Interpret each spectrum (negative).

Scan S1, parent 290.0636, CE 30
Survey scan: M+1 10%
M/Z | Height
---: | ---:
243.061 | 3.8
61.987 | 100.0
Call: Ranked ion formulas (unconfirmed): C7H17NO9P- (65% of fragment height); C14H12NO6- (65% of fragment height); C12H11F3NO4- (65% of fragment height). Retention 290 s.

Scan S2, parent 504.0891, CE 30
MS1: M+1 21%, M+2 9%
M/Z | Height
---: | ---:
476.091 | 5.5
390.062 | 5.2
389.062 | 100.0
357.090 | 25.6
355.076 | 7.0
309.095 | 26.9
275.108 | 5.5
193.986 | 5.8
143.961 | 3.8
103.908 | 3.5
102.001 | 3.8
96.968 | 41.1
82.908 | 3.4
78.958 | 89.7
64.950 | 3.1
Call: Ranked ion formulas (unconfirmed): C19H23NO13P- (87% of fragment height). Retention 298 s.

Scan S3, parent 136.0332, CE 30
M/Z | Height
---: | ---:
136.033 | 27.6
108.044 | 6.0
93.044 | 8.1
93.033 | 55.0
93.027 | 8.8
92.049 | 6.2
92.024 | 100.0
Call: Ion formula C5H3N4O-; adduct and structure open. Likely class: Imidazopyrimidines. What was isolated is the M+1 isotope of that ion. (p = 0.93) The spectrum may be mixed. Retention 308 s.

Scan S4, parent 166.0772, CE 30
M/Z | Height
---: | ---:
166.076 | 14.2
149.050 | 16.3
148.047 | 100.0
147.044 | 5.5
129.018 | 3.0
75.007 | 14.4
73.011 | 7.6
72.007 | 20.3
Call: Ion formula probably C9H10NO2-. What was isolated is the M+2 isotope of that ion. The spectrum may be mixed. Retention 328 s.

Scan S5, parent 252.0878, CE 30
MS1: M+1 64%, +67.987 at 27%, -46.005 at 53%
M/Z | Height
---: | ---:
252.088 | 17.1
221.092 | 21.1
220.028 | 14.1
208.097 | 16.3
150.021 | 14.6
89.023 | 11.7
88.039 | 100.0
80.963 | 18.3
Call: Neutral losses: CO2 to 208.097. By mass alone: 89.023 C3H5O3-, 88.039 C3H6NO2-. Retention 328 s.

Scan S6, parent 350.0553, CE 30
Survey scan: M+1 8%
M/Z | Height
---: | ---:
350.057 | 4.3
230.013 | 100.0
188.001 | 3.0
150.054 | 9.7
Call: Unassigned. Retention 335 s.

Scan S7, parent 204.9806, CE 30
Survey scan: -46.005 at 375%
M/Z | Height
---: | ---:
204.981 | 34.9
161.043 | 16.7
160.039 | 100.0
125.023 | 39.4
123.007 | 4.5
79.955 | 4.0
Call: Ion formula C6H5O6S-; adduct and structure open. A better scan would help confirm this. Much of the strong signal is not assigned to this ion. Retention 338 s.

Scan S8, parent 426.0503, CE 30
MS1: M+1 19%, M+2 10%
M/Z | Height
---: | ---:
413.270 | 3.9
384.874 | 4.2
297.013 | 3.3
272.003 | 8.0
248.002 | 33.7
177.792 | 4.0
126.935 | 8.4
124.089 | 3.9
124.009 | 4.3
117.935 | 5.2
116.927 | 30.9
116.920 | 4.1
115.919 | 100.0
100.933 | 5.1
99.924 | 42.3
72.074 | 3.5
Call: Likely inorganic or metal-containing ion. (p = 0.65). Retention 343 s.

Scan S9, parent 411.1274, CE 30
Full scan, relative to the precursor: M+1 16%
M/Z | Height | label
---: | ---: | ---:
164.070 | 14.9 | C9H10NO2-
144.029 | 47.1 | 
126.952 | 3.1 | 
118.050 | 100.0 | C4H8NO3- (piece *NC(C(=O)O)C(C)O)
106.030 | 3.2 | 
100.039 | 4.2 | C4H6NO2-
100.003 | 34.1 | C3H2NO3-
84.949 | 21.5 | 
82.953 | 62.7 | 
72.007 | 7.3 | 
61.986 | 5.5 | 
Call: [M-H]- of C15H20N6O8, probably N6-Threonylcarbamoyladenosine, CC(O)C(NC(=O)Nc1ncnc2c1ncn2C1OC(CO)C(O)C1O)C(=O)O. (p = 0.81). Retention 343 s.
Structure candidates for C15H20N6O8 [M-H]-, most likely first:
- N6-Threonylcarbamoyladenosine, CC(O)C(NC(=O)Nc1ncnc2c1ncn2C1OC(CO)C(O)C1O)C(=O)O 81%
- something else 19%

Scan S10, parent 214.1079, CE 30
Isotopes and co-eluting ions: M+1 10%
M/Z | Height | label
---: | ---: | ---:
214.107 | 44.6 | precursor
197.119 | 5.9 | 
178.902 | 5.4 | 
178.050 | 15.7 | 
177.903 | 21.5 | 
151.111 | 3.7 | 
123.048 | 3.4 | 
74.023 | 100.0 | C2H4NO2-
63.034 | 3.1 | 
Call: Ion formula probably C10H16NO4-. (p = 0.54). Retention 345 s.

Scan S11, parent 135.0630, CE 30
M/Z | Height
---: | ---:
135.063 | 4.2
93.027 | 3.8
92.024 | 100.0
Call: Ion formula probably C8H8NO-. What was isolated is the M+1 isotope of that ion. The spectrum may be mixed. Retention 347 s.

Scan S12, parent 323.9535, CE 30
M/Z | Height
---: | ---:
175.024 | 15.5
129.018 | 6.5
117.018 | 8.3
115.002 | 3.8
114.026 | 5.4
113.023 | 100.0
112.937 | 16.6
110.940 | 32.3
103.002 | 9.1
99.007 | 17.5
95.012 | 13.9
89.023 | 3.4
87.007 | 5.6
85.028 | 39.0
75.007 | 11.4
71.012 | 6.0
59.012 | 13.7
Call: C8H10Cl3O7-; most likely C8H11Cl3O7 as [M-H]-. No structure assigned. What was isolated is the M+1 isotope of that ion. (p = 0.75). Retention 352 s.

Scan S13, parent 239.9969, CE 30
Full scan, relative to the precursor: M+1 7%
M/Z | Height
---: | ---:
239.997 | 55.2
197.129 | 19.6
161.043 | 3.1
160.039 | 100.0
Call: Neutral losses: SO3 to 160.039. Ranked ion formulas (unconfirmed): C9H6NO5S- (60% of fragment height). Retention 355 s.

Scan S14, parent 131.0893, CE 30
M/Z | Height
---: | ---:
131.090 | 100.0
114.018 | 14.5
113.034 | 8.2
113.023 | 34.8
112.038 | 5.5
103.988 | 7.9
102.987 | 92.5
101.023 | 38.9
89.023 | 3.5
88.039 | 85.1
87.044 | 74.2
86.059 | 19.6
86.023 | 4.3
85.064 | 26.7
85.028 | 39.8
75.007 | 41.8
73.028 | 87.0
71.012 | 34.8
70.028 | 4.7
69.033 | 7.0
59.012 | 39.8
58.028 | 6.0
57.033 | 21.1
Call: Unassigned. The spectrum may be mixed. Retention 358 s.

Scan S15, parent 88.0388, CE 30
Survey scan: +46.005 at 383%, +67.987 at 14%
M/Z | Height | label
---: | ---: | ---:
88.039 | 100.0 | precursor
71.012 | 24.9 | C3H3O2- (NH3 lost)
69.023 | 2.2 | 
59.012 | 14.3 | C2H3O2- (CH3N lost)
Call: C3H6NO2-; most likely C3H7NO2 as [M-H]-. No structure assigned. (p = 0.83). Retention 358 s.

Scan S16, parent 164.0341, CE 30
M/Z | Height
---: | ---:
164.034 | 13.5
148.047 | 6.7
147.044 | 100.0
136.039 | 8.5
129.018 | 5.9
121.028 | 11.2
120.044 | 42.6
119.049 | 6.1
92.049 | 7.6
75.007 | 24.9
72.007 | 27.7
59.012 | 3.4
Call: Neutral losses: CO2 to 120.044. By mass alone: 72.007 C2H2NO2-. The spectrum may be mixed. Retention 359 s.

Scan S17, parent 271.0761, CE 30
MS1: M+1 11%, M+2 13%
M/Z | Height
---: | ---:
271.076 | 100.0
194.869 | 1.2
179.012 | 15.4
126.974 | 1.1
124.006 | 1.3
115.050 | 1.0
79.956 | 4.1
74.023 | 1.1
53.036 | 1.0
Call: By mass alone: 74.023 C2H4NO2-. Ranked ion formulas (unconfirmed): C11H15N2O4S- (83% of fragment height). Retention 363 s.

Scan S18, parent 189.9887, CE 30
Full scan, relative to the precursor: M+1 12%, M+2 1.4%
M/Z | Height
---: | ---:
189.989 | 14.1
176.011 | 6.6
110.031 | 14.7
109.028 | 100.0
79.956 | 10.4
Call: C6H5O5S-; most likely C6H6O5S as [M-H]-. No structure assigned. What was isolated is the M+1 isotope of that ion. (p = 0.93). Retention 364 s.

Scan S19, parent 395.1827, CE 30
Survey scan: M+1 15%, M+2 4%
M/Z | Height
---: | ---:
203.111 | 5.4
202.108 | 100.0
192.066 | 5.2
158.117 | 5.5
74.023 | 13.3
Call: By mass alone: 74.023 C2H4NO2-. Ranked ion formulas (unconfirmed): C16H31N2O7S- (86% of fragment height). Retention 378 s.

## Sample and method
Sample origin: Mus musculus
Instrument: Thermo Q Exactive Orbitrap
Material: kidney
Strain: C57BL/6
Treatment: unilateral ischemia-reperfusion (UIR)
Time: day 21 after surgery
Method: negative mode
Sample metadata: surgery: UIR
Title: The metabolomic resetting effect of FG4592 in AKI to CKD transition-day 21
